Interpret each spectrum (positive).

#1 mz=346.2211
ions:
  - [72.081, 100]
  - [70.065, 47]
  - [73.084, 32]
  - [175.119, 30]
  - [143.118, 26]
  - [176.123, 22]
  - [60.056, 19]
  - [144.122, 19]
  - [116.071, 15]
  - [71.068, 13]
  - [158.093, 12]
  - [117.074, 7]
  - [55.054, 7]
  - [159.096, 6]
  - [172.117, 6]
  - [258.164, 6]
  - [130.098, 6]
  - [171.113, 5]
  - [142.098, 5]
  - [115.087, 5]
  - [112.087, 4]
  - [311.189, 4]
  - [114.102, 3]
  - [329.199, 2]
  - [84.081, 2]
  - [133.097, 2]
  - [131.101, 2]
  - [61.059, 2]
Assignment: By mass alone: 158.093 C6H12N3O2+, 143.118 C7H15N2O+, 130.098 C5H12N3O+, 116.071 C5H10NO2+, 72.081 C4H10N+, 70.065 C4H8N+, 55.054 C4H7+. Commonly read as 70.065 (proline immonium), though other structures fit. The spectrum may be mixed. Elutes at 705 s. CE 50.

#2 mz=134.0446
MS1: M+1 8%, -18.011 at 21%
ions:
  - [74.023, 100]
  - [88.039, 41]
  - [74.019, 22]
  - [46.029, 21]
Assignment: Tentatively Aspartic acid, NC(CC(=O)O)C(=O)O or a related isomer (C4H7NO4, [M+H]+). Likely class: Carboxylic acids and derivatives. (p = 0.53). Elutes at 708 s. CE 50.
Assigned peaks: 88.039 C3H6NO2+ loss of CH2O2; 74.023 C2H4NO2+ loss of C2H4O2; 46.029 CH4NO+ loss of C3H4O3
Chance of each structure for C4H7NO4 [M+H]+: 49% Aspartic acid, NC(CC(=O)O)C(=O)O; 51% other

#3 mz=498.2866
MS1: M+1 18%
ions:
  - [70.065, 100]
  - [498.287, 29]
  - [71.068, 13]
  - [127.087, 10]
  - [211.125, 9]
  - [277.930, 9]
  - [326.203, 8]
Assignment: Tentatively Enterostatin, CC(N)C(=O)N1CCCC1C(=O)NCC(=O)N1CCCC1C(=O)NC(CCCNC(=N)N)C(=O)O or a related isomer (C21H36N8O6, [M+H]+). Likely class: Polypeptides. What was isolated is the M+1 isotope of that ion. (p = 0.58). Elutes at 702 s. CE 50.

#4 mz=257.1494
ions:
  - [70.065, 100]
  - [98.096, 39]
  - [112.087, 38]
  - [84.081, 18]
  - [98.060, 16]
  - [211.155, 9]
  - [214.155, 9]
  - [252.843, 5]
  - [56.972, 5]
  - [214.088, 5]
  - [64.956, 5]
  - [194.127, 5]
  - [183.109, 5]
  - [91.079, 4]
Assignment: C12H21N2O4+; most likely C12H20N2O4 as [M+H]+. No structure assigned. Likely class: Carboxylic acids and derivatives. (p = 0.75) The spectrum may be mixed. Elutes at 711 s. CE 50.
Assigned peaks: 98.096 C6H12N+; 98.060 C5H8NO+; 84.081 C5H10N+; 70.065 C4H8N+
Chance of each structure for C12H20N2O4 [M+H]+: 8% CCC(C)C(NC(=O)C1CCCN1C=O)C(=O)O (in silico); 7% CC(C)CC(NC(=O)C1CCCN1C=O)C(=O)O (in silico); 85% other

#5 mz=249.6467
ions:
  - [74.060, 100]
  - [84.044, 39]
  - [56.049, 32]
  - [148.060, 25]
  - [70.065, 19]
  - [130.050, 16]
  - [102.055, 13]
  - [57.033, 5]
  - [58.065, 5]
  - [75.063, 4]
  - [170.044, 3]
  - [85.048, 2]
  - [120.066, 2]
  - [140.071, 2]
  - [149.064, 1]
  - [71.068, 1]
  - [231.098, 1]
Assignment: Not annotated. The spectrum may be mixed. Elutes at 702 s. CE 50.

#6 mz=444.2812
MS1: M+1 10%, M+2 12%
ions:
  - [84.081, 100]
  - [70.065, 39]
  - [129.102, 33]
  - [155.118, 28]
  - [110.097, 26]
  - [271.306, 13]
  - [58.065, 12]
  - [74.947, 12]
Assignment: Ranked ion formulas (unconfirmed): C20H38N5O6+, score 0.84. Top candidate: [M+H]+ of C20H37N5O6. Assuming C20H38N5O6+: main product ions: 155.118 C8H15N2O+, 129.102 C6H13N2O+, 110.097 C7H12N+, 84.081 C5H10N+, 70.065 C4H8N+, 58.065 C3H8N+. Elutes at 703 s. CE 50.

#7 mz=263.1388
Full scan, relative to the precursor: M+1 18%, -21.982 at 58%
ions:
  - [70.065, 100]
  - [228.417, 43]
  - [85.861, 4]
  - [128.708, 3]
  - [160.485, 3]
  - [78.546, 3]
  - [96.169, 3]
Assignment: C14H19N2O3+; most likely C14H18N2O3 as [M+H]+. No structure assigned. This scan alone may not settle the call. (p = 0.82). Elutes at 709 s. CE 50.
Assigned peaks: 70.065 C4H8N+

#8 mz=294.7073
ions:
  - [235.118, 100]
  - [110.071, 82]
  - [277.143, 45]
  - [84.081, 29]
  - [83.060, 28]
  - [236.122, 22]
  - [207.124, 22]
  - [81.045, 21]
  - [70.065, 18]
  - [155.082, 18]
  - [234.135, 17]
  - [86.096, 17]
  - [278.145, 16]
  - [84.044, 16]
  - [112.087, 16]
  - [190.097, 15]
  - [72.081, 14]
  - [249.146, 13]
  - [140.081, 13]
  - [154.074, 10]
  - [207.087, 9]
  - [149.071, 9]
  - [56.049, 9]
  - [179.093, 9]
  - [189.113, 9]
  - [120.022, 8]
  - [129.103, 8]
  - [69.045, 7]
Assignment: By mass alone: 86.096 C5H12N+, 84.081 C5H10N+, 84.044 C4H6NO+, 83.060 C4H7N2+, 81.045 C4H5N2+, 72.081 C4H10N+, 70.065 C4H8N+, 69.045 C3H5N2+, 56.049 C3H6N+. Commonly read as 86.096 (leucine or isoleucine immonium), 84.081 (lysine or pipecolate immonium), 84.044 (glutamate or glutamine fragment), though other structures fit. The spectrum may be mixed. Elutes at 709 s. CE 50.

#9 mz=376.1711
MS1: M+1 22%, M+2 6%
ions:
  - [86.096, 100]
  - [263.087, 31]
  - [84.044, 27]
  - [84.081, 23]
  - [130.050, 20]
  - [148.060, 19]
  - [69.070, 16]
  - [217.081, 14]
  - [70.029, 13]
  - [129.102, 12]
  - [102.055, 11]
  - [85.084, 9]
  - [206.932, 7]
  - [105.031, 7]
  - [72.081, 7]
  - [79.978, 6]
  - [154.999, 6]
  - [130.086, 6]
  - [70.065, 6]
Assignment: C15H26N3O8+; most likely C15H25N3O8 as [M+H]+. No structure assigned. (p = 0.99). Elutes at 705 s. CE 50.
Assigned peaks: 263.087 C9H15N2O7+; 217.081 C8H13N2O5+; 148.060 C5H10NO4+; 130.086 C6H12NO2+; 130.050 C5H8NO3+; 129.102 C6H13N2O+; 102.055 C4H8NO2+; 86.096 C5H12N+; 84.081 C5H10N+; 84.044 C4H6NO+; 72.081 C4H10N+; 70.065 C4H8N+; 70.029 C3H4NO+; 69.070 C5H9+
Chance of each structure for C15H25N3O8 [M+H]+: 13% Leu-Asp-Glu, CC(C)CC(N)C(=O)NC(CC(=O)O)C(=O)NC(CCC(=O)O)C(=O)O; 8% Ile-Asp-Glu, CCC(C)C(N)C(=O)NC(CC(=O)O)C(=O)NC(CCC(=O)O)C(=O)O; 79% other

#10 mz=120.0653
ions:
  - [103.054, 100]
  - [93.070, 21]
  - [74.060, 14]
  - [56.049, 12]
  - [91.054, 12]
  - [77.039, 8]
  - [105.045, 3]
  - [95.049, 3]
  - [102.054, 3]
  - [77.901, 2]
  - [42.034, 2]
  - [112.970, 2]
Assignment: C4H10NO3+; most likely C4H9NO3 as [M+H]+. No structure assigned. The spectrum may be mixed. Elutes at 702 s. CE 50.

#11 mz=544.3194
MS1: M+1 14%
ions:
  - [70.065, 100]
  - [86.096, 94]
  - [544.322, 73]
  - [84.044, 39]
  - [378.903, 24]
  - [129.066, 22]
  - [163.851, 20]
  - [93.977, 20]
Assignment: C22H42N9O7+; most likely C22H41N9O7 as [M+H]+. No structure assigned. Likely class: Polypeptides. This scan alone may not settle the call. (p = 0.83). Elutes at 707 s. CE 50.
Assigned peaks: 544.322 C22H42N9O7+ (precursor); 129.066 C5H9N2O2+; 86.096 C5H12N+; 84.044 C4H6NO+; 70.065 C4H8N+

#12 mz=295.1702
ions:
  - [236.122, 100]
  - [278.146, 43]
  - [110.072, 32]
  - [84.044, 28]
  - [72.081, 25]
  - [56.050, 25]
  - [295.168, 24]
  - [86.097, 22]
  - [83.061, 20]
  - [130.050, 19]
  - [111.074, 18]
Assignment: Ion formula C12H20N7O2+; adduct and structure open. What was isolated is the M+1 isotope of that ion. The spectrum may be mixed. Elutes at 710 s. CE 50.

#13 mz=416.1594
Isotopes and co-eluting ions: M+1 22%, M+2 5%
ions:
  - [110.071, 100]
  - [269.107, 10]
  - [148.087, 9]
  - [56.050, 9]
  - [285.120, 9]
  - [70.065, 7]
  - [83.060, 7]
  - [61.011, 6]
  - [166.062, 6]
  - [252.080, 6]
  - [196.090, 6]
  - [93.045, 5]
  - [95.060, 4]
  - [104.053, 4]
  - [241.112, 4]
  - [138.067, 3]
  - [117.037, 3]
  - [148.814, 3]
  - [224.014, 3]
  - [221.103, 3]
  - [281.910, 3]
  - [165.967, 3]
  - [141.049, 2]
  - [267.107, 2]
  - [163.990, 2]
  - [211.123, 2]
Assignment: Tentatively CSCCC(N)C(=O)NC(Cc1cnc[nH]1)C(=O)NC(CCC(=O)O)C(=O)O or a related isomer (C16H25N5O6S, [M+H]+). Likely class: Polypeptides. (p = 0.63). Elutes at 704 s. CE 50.
Assigned peaks: 269.107 C11H17N4O2S+; 252.080 C11H14N3O2S+; 196.090 C9H14N3S+; 166.062 C7H8N3O2+; 148.087 C8H10N3+; 110.071 C5H8N3+; 95.060 C5H7N2+; 93.045 C5H5N2+; 83.060 C4H7N2+; 70.065 C4H8N+; 61.011 C2H5S+; 56.050 C3H6N+
Chance of each structure for C16H25N5O6S [M+H]+: 63% CSCCC(N)C(=O)NC(Cc1cnc[nH]1)C(=O)NC(CCC(=O)O)C(=O)O; 37% other

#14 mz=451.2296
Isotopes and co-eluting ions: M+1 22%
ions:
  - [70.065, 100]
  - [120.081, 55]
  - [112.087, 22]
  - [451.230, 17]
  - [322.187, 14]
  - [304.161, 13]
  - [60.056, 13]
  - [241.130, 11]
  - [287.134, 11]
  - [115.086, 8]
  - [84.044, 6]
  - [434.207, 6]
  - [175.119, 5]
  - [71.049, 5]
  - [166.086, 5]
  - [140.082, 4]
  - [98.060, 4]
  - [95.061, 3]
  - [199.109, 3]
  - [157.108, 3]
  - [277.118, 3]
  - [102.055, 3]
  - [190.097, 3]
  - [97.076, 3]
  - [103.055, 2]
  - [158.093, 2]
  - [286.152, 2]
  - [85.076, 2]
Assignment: Tentatively Arg-Phe-Glu, NC(N)=NCCCC(N)C(=O)NC(Cc1ccccc1)C(=O)NC(CCC(=O)O)C(=O)O or a related isomer (C20H30N6O6, [M+H]+). (p = 0.52). Elutes at 707 s. CE 50.
Assigned peaks: 451.230 C20H31N6O6+ (precursor); 322.187 C15H24N5O3+; 304.161 C11H22N5O5+; 287.134 C11H19N4O5+; 241.130 C10H17N4O3+; 175.119 C6H15N4O2+; 166.086 C9H12NO2+; 140.082 C6H10N3O+; 120.081 C8H10N+; 115.086 C5H11N2O+; 112.087 C5H10N3+; 84.044 C4H6NO+; 71.049 C4H7O+; 70.065 C4H8N+

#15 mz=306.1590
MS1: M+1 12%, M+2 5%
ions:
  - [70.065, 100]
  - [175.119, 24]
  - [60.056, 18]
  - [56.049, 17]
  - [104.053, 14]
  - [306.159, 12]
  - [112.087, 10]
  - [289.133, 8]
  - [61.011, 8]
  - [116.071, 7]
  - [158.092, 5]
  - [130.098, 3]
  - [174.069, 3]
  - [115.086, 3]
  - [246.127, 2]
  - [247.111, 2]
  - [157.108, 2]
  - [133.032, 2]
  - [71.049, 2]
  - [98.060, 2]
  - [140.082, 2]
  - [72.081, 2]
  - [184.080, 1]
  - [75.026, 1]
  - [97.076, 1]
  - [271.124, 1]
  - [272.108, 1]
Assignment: Tentatively methionylarginine, CSCCC(N)C(=O)NC(CCCNC(=N)N)C(=O)O or a related isomer (C11H23N5O3S, [M+H]+). Likely class: Carboxylic acids and derivatives. (p = 0.51). Elutes at 706 s. CE 50.
Assigned peaks: 306.159 C11H24N5O3S+ (precursor); 289.133 C11H21N4O3S+ loss of NH3; 175.119 C6H15N4O2+; 158.092 C6H12N3O2+; 116.071 C5H10NO2+; 112.087 C5H10N3+; 104.053 C4H10NS+; 70.065 C4H8N+; 61.011 C2H5S+; 56.049 C3H6N+
Chance of each structure for C11H23N5O3S [M+H]+: 20% methionylarginine, CSCCC(N)C(=O)NC(CCCNC(=N)N)C(=O)O; 10% Arginylmethionine, CSCCC(NC(=O)C(N)CCCNC(=N)N)C(=O)O; 70% other

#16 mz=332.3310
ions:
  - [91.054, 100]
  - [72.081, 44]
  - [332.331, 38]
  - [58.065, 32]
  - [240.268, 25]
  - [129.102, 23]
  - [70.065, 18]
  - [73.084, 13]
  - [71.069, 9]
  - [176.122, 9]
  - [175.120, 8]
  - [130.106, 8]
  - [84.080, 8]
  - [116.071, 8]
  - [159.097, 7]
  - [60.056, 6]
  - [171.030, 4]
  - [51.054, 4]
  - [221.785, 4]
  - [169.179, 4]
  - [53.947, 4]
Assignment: Ion formula C23H42N+; adduct and structure open. Likely class: Benzene and substituted derivatives. This scan alone may not settle the call. (p = 0.96) The spectrum may be mixed. Elutes at 708 s. CE 50.
Assigned peaks: 332.331 C23H42N+ (precursor); 240.268 C16H34N+ loss of C7H8; 91.054 C7H7+; 84.080 C5H10N+; 72.081 C4H10N+; 70.065 C4H8N+; 58.065 C3H8N+

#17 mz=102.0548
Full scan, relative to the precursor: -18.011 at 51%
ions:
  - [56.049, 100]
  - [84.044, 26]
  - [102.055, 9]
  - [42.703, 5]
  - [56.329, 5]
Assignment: Ion formula C4H8NO2+; adduct and structure open. May be an in-source fragment. (p = 1.00). Elutes at 703 s. CE 50.
Assigned peaks: 102.055 C4H8NO2+ (precursor); 84.044 C4H6NO+ loss of H2O; 56.049 C3H6N+ loss of CH2O2

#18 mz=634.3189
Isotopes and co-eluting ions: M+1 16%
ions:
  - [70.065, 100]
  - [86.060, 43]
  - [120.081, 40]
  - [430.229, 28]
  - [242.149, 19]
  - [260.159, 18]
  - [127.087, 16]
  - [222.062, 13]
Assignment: C29H44N7O9+; most likely C29H43N7O9 as [M+H]+. No structure assigned. (p = 0.88). Elutes at 710 s. CE 50.
Assigned peaks: 430.229 C18H32N5O7+; 260.159 C11H22N3O4+; 242.149 C11H20N3O3+; 222.062 C8H8N5O3+; 127.087 C6H11N2O+; 120.081 C8H10N+; 86.060 C4H8NO+; 70.065 C4H8N+

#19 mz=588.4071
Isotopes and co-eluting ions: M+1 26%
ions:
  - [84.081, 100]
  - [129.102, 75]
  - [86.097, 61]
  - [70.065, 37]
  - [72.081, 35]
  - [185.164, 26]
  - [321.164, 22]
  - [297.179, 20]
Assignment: C27H54N7O7+; most likely C27H53N7O7 as [M+H]+. No structure assigned. Likely class: Polypeptides. This scan alone may not settle the call. (p = 0.93). Elutes at 708 s. CE 50.
Assigned peaks: 297.179 C13H23N5O3+•; 185.164 C10H21N2O+; 129.102 C6H13N2O+; 86.097 C5H12N+; 84.081 C5H10N+; 72.081 C4H10N+; 70.065 C4H8N+
Chance of each structure for C27H53N7O7 [M+H]+: 14% CCC(C)C(NC(=O)C(N)C(C)C)C(=O)NC(C(=O)NC(CCCCN)C(=O)NC(CCCCN)C(=O)O)C(C)O (in silico); 86% other

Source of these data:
Source: Escherichia coli
Mass spectrometer: Thermo Orbitrap Exploris 240
Time: 2 h
Material: culture supernatant
Strain: clinical isolate
Treatment: untreated growth control
This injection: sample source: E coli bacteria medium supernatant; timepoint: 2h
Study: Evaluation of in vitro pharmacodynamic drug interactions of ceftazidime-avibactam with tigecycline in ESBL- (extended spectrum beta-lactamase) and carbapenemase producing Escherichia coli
